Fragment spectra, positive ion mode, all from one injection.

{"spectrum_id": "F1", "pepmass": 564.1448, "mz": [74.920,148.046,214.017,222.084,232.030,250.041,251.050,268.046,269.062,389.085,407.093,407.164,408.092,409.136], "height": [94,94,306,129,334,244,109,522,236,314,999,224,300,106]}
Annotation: No formula scored well. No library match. RT = 3.5 min

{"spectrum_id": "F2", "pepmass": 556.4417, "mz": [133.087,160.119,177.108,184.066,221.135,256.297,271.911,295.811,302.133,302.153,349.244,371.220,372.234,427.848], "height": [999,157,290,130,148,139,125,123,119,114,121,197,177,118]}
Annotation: Ion formula probably C28H62NO9+. This scan alone may not settle the call. Much of the strong signal is not assigned to this ion. RT = 6.8 min

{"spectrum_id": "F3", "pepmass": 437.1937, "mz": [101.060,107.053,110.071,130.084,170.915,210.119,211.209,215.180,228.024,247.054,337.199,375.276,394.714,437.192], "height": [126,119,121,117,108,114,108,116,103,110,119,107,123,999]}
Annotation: Ion formula probably C24H30NaO6+. This scan alone may not settle the call. RT = 5.5 min

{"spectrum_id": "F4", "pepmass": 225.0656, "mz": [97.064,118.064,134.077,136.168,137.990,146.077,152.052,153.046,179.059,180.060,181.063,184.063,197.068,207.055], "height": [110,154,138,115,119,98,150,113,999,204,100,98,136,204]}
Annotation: Precursor loses H2O to 207.055, CH2O2 to 179.059. Fragments: 207.055 C13H7N2O+, 179.059 C12H7N2+. [M+H]+ of C13H8N2O2; best candidate, uncertain: phenazine-1-carboxylic acid, O=C(O)c1cccc2nc3ccccc3nc12. RT = 3.6 min

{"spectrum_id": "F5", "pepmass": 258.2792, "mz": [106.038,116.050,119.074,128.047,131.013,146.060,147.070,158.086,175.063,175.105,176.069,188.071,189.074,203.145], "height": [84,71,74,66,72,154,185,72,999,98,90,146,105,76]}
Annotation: Ion formula probably C16H36NO+. Much of the strong signal is not assigned to this ion. RT = 9.9 min

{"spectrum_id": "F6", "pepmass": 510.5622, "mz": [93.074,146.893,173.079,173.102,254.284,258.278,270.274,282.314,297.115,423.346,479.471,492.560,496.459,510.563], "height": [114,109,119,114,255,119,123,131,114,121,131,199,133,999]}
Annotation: Ion formula probably C34H72NO+. This scan alone may not settle the call. RT = 8.2 min

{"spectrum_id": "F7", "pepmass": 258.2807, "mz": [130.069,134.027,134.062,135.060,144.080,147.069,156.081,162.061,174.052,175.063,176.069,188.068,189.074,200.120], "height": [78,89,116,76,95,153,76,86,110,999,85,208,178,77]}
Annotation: No formula scored well. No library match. RT = 11.4 min

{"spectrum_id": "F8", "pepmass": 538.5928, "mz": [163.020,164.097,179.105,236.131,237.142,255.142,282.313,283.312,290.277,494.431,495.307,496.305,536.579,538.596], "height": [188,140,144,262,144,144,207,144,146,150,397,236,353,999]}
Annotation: Ion formula probably C36H76NO+. This scan alone may not settle the call. Much of the strong signal is not assigned to this ion. RT = 8.9 min

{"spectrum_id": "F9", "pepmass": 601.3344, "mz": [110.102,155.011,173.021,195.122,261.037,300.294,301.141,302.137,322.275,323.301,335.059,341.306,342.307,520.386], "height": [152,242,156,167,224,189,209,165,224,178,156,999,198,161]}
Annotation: Assigned ions: 341.306 C21H41O3+, 261.037 C6H14O9P+, 155.011 C3H8O5P+. A weak lead: LPI 18:0, C27H53O12P, [M+H]+. RT = 6.4 min

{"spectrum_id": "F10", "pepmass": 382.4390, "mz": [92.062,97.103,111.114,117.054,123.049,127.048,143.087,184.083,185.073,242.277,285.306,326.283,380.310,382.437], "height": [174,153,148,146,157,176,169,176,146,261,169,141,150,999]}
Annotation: Fragments with one fitting formula: 117.054 C5H9O3+. No formula scored well. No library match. RT = 8.7 min

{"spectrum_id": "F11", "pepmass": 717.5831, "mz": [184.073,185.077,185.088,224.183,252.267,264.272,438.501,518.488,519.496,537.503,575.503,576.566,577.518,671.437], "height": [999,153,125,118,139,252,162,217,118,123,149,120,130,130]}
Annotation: Precursor loses C2H8NO4P to 576.566. No formula scored well. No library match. RT = 10.0 min

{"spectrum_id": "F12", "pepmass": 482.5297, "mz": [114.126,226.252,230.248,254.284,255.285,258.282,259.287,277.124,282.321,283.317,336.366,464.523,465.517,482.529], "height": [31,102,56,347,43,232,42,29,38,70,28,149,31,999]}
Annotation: Ion formula C32H68NO+; adduct and structure open. This scan alone may not settle the call. RT = 9.3 min

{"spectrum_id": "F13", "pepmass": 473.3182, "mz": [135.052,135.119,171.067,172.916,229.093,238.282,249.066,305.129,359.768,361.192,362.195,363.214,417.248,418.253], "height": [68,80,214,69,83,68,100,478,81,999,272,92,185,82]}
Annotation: Likely formula C29H45O3P ([M+H]+, ion C29H46O3P+). This scan alone may not settle the call. RT = 8.9 min.
Structure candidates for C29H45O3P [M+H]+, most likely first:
- CC(C)(C)c1ccc(OP(C)(=O)Oc2ccc(C(C)(C)C)cc2C(C)(C)C)c(C(C)(C)C)c1: 0.22
- bis(2,4-ditert-butylphenyl) methyl phosphite, COP(Oc1ccc(C(C)(C)C)cc1C(C)(C)C)Oc1ccc(C(C)(C)C)cc1C(C)(C)C: 0.12
- Cc1cc(C(C)(C)C)c(OP(O)Oc2ccc(C(C)(C)C)cc2C(C)(C)C)c(C(C)(C)C)c1: 0.10
- something else: 0.56

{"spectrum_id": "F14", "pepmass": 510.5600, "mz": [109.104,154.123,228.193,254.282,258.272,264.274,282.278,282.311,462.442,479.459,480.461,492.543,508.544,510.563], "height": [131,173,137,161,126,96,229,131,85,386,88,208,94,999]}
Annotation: Ion formula probably C34H72NO+. RT = 8.7 min

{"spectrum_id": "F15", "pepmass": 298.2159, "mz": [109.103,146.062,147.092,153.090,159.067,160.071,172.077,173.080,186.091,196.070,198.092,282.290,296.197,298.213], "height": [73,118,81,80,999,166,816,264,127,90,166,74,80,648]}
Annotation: Tentative formulas, best first: C20H28NO+ 0.79. If right, neutral C20H27NO, [M+H]+. If C20H28NO+: main product ions: 198.092 C13H12NO+, 172.077 C11H10NO+. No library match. RT = 6.2 min

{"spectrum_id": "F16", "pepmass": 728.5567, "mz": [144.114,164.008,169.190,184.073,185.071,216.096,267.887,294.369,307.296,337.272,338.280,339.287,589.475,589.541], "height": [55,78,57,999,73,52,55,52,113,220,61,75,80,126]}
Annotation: Main product ions: 337.272 C21H37O3+, 184.073 C5H15NO4P+. Ion formula probably C41H79NO7P+. RT = 9.5 min

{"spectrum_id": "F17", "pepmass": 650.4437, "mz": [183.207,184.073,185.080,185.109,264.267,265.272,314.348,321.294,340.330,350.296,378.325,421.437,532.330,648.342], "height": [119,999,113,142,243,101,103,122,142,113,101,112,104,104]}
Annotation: A weak lead: PC 25:1;O, C33H64NO9P, [M+H]+. This scan alone may not settle the call. RT = 7.5 min

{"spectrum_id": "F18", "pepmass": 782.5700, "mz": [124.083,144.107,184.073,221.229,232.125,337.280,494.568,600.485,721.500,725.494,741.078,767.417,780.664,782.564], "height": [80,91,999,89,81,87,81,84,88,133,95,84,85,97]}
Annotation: Fragment formulas: 494.568 C34H72N+, 184.073 C5H15NO4P+. Likely formula C44H80NO8P ([M+H]+, ion C44H81NO8P+). RT = 13.0 min

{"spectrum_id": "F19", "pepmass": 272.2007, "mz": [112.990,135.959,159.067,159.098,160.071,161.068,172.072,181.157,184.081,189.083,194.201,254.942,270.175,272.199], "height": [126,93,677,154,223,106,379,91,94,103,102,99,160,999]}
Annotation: Likely formula C18H25NO ([M+H]+, ion C18H26NO+). RT = 5.6 min

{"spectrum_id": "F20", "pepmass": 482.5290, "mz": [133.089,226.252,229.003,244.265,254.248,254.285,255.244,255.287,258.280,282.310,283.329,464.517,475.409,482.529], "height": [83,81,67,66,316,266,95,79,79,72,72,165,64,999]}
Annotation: Precursor loses H2O to 464.517. Ion formula C32H68NO+; adduct and structure open. This scan alone may not settle the call. RT = 9.0 min

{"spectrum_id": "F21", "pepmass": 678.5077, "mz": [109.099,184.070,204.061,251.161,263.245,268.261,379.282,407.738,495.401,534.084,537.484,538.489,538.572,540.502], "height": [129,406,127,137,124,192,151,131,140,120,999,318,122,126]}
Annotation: Fragment formulas: 537.484 C34H65O4+, 495.401 C30H55O5+, 268.261 C17H34NO+. Ion formula C36H73NO8P+; adduct and structure open. RT = 7.7 min

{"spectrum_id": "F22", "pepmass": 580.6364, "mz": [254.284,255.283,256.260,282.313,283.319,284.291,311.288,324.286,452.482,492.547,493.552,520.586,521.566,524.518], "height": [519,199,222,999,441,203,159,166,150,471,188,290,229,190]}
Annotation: Ion formula probably C39H82NO+. This scan alone may not settle the call. Much of the strong signal is not assigned to this ion. RT = 11.9 min

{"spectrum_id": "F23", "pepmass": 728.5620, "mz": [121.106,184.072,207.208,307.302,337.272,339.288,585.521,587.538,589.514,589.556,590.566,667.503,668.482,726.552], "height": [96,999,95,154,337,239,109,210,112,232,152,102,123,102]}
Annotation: Ion formula C41H79NO7P+; adduct and structure open. Likely class: Glycerophospholipids. This scan alone may not settle the call. RT = 8.6 min

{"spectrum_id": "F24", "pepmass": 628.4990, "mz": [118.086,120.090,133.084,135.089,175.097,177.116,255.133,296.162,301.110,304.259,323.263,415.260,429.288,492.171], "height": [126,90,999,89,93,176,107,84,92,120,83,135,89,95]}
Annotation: Ion formula probably C32H70NO10+. This scan alone may not settle the call. Much of the strong signal is not assigned to this ion. RT = 7.5 min

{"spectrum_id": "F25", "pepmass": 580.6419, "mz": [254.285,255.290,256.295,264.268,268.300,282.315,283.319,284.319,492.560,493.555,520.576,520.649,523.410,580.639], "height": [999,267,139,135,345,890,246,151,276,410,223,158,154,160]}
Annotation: Ion formula C39H82NO+; adduct and structure open. This scan alone may not settle the call. RT = 11.4 min

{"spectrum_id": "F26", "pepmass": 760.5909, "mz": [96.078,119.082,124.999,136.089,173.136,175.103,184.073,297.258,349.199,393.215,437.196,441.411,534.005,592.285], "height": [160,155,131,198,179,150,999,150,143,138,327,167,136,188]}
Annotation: Ion formula C42H83NO8P+; adduct and structure open. This scan alone may not settle the call. RT = 5.8 min

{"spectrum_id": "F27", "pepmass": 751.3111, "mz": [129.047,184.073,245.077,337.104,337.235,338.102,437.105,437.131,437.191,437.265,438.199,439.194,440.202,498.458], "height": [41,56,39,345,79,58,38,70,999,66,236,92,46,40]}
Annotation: Tentative formulas, best first: C40H51N2O8S2+ 0.10. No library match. RT = 5.8 min

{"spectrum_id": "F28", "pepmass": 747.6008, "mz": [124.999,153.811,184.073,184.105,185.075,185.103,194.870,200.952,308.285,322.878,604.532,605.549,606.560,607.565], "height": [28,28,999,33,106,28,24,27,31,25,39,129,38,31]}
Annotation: Ion formula probably C41H84N2O7P+. This scan alone may not settle the call. RT = 13.2 min

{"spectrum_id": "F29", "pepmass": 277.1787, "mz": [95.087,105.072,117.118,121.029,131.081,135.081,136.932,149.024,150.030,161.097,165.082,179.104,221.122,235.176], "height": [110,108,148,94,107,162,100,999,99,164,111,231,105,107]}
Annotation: Ion formula probably C17H25O3+. This scan alone may not settle the call. RT = 6.3 min

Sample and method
Study organism: Pseudomonas aeruginosa group
Instrument: maXis
Sample metadata: setting: pH 7.5; material: sputum culture in artificial CF medium; health: cystic fibrosis
Dataset: WinCF pH Experiments
Accession: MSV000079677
